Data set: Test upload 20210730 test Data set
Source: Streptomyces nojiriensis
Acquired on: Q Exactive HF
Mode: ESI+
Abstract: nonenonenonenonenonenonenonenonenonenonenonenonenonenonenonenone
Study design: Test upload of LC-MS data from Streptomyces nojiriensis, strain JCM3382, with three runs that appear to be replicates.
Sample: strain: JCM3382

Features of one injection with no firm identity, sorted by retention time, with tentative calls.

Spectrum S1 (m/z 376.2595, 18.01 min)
51.9949 2 (C3O+•); 57.0706 4 (C4H9+); 89.0603 10; 90.9771 14; 133.0855 3; 133.9466 2; 151.0965 2; 158.9638 3; 209.1279 3; 238.9906 2; 292.2021 4 (C16H26N3O2+ loss of C5H8O); 293.1858 7 (C16H25N2O3+ loss of C5H9N); 302.1867 11 (C17H24N3O2+ loss of C4H10O); 303.1889 3; 333.1460 6; 334.1493 3; 345.2251 2; 358.2464 2; 374.3032 3; 376.2596 100 (C21H34N3O3+ precursor)
What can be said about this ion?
Tentative composition C21H34N3O3+. Class: Benzene and substituted derivatives.

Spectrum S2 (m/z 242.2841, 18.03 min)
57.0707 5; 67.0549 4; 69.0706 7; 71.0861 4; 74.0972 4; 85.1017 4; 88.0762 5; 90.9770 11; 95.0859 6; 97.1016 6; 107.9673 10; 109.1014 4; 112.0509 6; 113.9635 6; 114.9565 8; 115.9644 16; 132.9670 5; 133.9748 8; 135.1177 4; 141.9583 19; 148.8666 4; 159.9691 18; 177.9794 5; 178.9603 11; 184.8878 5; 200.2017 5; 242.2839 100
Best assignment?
Tentative composition C16H36N+. The call may need more than this one scan.

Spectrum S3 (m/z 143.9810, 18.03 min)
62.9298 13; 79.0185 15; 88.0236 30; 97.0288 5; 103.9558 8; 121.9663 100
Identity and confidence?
Unassigned.

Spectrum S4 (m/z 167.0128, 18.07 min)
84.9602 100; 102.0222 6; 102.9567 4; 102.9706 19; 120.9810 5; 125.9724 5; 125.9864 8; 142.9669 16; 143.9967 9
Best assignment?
Reads as inorganic or metal-containing ion.

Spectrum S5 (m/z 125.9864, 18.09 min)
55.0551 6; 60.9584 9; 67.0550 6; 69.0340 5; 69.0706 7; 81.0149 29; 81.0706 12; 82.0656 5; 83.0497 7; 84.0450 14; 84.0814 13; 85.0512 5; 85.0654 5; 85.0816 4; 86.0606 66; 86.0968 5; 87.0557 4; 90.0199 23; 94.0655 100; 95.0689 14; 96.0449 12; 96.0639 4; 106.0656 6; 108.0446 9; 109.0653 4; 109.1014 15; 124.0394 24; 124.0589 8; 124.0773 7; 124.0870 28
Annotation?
No annotation.

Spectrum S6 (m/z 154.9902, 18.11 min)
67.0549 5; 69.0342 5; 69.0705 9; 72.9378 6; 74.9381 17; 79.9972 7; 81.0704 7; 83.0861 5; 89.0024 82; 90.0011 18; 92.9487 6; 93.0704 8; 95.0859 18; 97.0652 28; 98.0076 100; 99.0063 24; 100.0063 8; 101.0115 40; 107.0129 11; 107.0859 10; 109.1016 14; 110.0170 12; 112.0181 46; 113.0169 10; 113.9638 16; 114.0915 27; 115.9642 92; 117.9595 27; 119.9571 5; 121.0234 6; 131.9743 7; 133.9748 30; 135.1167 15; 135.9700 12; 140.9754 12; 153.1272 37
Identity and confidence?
Not annotated.

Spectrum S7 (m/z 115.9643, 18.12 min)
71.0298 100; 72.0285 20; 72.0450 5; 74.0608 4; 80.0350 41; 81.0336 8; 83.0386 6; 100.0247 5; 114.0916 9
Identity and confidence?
No confident match or formula.

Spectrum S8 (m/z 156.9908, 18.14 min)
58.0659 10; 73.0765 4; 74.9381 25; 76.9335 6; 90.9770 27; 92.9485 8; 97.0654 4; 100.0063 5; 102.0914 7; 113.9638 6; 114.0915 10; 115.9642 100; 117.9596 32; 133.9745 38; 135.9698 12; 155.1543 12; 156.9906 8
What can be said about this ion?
No annotation.

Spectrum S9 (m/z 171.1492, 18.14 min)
55.0550 8 (C4H7+); 71.0500 3 (C4H7O+); 72.0451 36 (C3H6NO+ loss of C6H13N); 83.0860 10 (C6H11+ loss of C3H8N2O); 84.0447 4 (C4H6NO+ loss of C5H13N); 88.9530 4; 89.0714 57 (C3H9N2O+ loss of C6H10); 90.9769 9; 95.0860 4 (C7H11+ loss of C2H8N2O); 97.1016 5 (C7H13+ loss of C2H6N2O); 109.0655 3; 109.1015 5 (C8H13+ loss of CH6N2O); 111.0803 4 (C7H11O+ loss of C2H8N2); 116.9724 4; 117.9697 4; 122.0197 6; 128.9513 5; 130.0499 11; 130.1583 5; 130.9666 6; 132.0036 5; 135.1167 4; 141.8398 3; 146.9608 5; 148.9768 8; 150.0135 20; 153.1269 3; 171.1491 100 (C9H19N2O+ precursor)
What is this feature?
[M+H]+ of C9H18N2O; a weak lead is 3-Cyclohexyl-1,1-dimethylurea, CN(C)C(=O)NC1CCCCC1 or something close to it.
Candidates for C9H18N2O [M+H]+, with the chance of each: 40% 3-Cyclohexyl-1,1-dimethylurea, CN(C)C(=O)NC1CCCCC1; 60% none of these

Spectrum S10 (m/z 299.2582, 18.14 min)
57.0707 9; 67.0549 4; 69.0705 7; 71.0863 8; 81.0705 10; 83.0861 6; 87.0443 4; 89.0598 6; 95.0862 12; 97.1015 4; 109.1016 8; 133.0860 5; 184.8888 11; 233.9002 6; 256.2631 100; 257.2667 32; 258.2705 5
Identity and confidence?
Tentative composition C18H35O3+. The call may need more than this one scan. Some main peaks are unassigned, so the spectrum may be mixed.

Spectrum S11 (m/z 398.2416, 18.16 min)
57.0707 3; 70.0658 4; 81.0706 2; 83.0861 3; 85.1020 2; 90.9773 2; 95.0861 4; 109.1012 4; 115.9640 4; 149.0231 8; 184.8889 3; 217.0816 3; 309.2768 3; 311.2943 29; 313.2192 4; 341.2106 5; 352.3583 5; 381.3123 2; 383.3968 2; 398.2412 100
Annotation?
Fragments with one fitting formula: 109.1012 C8H13+, 95.0861 C7H11+, 83.0861 C6H11+.

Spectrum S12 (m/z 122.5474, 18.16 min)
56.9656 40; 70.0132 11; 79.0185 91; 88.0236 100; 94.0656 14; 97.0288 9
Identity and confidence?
No confident match or formula.

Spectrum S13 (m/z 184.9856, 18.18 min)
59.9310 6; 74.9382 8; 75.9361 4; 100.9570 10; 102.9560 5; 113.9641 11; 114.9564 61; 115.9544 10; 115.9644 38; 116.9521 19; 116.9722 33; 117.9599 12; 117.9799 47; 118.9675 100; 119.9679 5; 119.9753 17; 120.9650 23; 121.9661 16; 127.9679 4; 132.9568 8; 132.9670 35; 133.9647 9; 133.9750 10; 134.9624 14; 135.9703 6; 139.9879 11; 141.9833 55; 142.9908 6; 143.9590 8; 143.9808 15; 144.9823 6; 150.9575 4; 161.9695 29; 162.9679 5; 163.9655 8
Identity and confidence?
Reads as inorganic or metal-containing ion.

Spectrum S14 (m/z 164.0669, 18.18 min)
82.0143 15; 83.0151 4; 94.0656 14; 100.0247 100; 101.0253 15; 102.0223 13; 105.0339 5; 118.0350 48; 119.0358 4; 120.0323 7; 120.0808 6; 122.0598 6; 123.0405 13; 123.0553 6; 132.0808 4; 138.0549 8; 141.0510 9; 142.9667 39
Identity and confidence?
Fragments with one fitting formula: 94.0656 C6H8N+.

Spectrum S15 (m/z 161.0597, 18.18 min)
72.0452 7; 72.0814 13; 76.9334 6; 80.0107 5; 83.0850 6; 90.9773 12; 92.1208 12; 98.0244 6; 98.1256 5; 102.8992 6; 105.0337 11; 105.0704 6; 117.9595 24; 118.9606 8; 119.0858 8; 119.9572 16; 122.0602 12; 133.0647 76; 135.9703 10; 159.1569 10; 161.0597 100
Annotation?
C10H9O2+; most likely C10H8O2 as [M+H]+. No structure assigned.

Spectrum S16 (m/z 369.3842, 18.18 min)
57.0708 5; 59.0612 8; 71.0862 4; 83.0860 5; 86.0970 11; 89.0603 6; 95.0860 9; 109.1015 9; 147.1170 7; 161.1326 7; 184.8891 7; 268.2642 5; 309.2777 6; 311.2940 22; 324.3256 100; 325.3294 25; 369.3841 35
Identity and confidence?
The ion is C23H49N2O+.
